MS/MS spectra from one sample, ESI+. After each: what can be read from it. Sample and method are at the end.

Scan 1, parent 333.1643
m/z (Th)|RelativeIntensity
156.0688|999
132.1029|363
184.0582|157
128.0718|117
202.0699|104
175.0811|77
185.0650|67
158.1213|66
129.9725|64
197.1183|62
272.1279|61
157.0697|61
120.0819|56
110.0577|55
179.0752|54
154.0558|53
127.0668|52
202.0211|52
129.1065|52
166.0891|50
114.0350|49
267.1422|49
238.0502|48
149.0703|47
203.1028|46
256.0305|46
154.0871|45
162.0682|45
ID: Tentative composition C14H25N2O7+. Class: Carboxylic acids and derivatives. RT = 26 s.
Peak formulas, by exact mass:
267.1422: C11H23O7+ (loss of C3H2N2)
203.1028: C8H15N2O4+
202.0699: C8H12NO5+
197.1183: C11H17O3+
185.0650: C5H13O7+
154.0871: C8H12NO2+
149.0703: C8H9N2O+
132.1029: C6H14NO2+
128.0718: C6H10NO2+
120.0819: C8H10N+

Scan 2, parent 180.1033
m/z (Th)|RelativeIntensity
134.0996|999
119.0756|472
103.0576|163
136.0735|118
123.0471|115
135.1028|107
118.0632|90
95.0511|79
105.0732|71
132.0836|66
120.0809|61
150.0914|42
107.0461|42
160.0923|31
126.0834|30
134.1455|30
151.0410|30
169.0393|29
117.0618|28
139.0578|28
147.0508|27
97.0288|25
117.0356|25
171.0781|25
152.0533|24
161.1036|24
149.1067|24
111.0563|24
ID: Ranked ion formulas (unconfirmed): C7H18NO2S+, score 0.35. RT = 35 s

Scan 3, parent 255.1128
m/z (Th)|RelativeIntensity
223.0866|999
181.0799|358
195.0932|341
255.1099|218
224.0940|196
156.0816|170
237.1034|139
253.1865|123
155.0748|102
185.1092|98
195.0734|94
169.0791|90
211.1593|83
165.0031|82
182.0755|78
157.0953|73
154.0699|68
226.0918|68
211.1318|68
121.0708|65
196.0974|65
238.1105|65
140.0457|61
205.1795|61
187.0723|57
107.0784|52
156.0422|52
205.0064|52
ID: [M+H]+ of C15H14N2O2, probably Infractin, COC(=O)CCc1nccc2c1[nH]c1ccccc12. RT = 189 s.
Peak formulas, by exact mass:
255.1099: C15H15N2O2+ precursor
237.1034: C15H13N2O+ (loss of H2O)
223.0866: C14H11N2O+ (loss of CH4O)
156.0816: C11H10N+ (loss of C4H5NO2)
Structure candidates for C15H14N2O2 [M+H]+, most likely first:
Infractin, COC(=O)CCc1nccc2c1[nH]c1ccccc12: 70%
something else: 30%

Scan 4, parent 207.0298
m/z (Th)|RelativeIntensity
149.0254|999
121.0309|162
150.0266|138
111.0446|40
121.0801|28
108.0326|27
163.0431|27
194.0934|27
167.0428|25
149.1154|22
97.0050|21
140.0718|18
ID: Ranked ion formulas (unconfirmed): C7H11O5S+, score 0.23. Losses from the precursor: C3H2O3 to 121.0309. RT = 207 s

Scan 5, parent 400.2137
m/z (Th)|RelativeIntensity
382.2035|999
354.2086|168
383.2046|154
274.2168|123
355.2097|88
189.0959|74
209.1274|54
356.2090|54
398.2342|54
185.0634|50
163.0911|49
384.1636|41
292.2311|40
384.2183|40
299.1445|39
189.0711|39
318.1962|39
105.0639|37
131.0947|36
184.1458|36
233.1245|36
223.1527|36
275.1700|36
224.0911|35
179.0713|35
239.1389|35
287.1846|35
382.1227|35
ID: Losses from the precursor: H2O to 382.2035, CH2O2 to 354.2086. RT = 224 s

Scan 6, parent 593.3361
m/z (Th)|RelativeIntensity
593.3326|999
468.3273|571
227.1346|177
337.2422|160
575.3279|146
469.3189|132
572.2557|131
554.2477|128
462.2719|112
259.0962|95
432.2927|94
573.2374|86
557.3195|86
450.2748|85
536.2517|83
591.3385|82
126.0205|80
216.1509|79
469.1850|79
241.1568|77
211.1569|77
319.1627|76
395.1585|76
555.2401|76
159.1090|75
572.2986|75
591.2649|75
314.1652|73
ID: Ranked ion formulas (unconfirmed): C28H54N2O7PS+, score 0.12. Losses from the precursor: H2O to 575.3279, 2 H2O to 557.3195. RT = 225 s

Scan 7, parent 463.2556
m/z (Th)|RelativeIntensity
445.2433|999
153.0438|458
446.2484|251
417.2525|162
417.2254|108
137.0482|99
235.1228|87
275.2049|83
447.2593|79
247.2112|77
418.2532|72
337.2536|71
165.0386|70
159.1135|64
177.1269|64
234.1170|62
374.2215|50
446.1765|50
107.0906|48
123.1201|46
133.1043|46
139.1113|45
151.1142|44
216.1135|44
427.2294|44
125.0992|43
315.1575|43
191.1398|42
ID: Ranked ion formulas (unconfirmed): C23H35N4O6+, score 0.10. Losses from the precursor: H2O to 445.2433, CH2O2 to 417.2525. RT = 269 s

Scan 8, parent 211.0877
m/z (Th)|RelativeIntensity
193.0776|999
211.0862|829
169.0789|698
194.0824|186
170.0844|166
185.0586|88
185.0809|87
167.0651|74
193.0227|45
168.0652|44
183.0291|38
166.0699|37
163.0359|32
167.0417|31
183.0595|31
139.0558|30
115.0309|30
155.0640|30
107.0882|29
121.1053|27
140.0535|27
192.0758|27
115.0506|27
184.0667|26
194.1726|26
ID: Composition C13H11N2O+; not identified further. A better scan would help confirm this. RT = 269 s

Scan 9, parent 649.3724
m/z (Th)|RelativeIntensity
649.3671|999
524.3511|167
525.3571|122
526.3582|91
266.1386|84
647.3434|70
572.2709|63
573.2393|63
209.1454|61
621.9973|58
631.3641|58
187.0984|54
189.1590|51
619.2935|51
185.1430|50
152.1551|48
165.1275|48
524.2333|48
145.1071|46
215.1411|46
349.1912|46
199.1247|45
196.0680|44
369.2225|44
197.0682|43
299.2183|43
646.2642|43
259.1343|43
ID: Losses from the precursor: H2O to 631.3641. By mass alone: 145.1071 C5H13N4O+. RT = 272 s

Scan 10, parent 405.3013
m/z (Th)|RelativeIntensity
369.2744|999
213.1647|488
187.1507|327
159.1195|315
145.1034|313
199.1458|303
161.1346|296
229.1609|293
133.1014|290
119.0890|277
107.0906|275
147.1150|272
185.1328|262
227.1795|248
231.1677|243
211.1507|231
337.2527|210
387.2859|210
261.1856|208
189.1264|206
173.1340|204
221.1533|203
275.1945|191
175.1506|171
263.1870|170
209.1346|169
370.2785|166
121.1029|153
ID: Composition C25H41O4+; not identified further. This ion alone may not settle the call. Some main peaks are unassigned, so the spectrum may be mixed. RT = 337 s

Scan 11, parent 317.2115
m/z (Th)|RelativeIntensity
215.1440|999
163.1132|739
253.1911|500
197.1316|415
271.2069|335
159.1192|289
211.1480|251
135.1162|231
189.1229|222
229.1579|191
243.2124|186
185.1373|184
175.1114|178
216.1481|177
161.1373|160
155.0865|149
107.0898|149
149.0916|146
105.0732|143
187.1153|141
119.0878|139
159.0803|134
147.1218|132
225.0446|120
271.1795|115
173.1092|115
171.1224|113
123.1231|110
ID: Losses from the precursor: CH2O2 to 271.2069, C2H2O3 to 243.2124. By mass alone: 155.0865 C12H11+. RT = 341 s

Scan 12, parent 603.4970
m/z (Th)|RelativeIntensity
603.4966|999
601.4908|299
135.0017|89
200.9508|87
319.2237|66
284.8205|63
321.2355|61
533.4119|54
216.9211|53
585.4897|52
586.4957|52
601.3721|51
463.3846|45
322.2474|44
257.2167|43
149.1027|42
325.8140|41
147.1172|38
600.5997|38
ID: Tentative composition C38H67O5+. RT = 538 s

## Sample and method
Source given for the study: animalia
Acquired on: maXis
Preparation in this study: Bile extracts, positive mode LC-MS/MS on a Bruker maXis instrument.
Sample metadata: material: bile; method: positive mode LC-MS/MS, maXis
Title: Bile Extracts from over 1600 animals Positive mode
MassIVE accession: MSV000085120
